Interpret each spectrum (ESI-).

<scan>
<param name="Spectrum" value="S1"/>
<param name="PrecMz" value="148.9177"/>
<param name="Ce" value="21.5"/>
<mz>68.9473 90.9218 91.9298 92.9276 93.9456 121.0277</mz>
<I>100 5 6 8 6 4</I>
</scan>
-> Likely inorganic or metal-containing ion. (p = 0.80). RT = 1539 s

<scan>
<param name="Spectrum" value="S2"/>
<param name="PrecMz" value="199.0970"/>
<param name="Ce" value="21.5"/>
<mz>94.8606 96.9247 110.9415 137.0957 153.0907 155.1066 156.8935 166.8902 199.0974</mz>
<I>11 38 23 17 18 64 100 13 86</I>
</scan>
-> Precursor loses CO2 to 155.1066. The spectrum may be mixed. RT = 1539 s

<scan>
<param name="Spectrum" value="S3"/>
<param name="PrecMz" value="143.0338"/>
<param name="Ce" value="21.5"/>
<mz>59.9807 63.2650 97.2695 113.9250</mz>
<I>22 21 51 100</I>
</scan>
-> Likely inorganic or metal-containing ion. A better scan would help confirm this. (p = 0.78) The spectrum may be mixed. RT = 1541 s

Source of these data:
Species: Solanum lycopersicum
Instrument: Thermo Q Exactive Plus Orbitrap
This injection: treatment: hypoxia (48 h waterlogging); strain: Moneymaker; method: C30 reversed phase, negative mode; extract: isopropanol/chloroform/methanol lipid extraction; material: roots
Study: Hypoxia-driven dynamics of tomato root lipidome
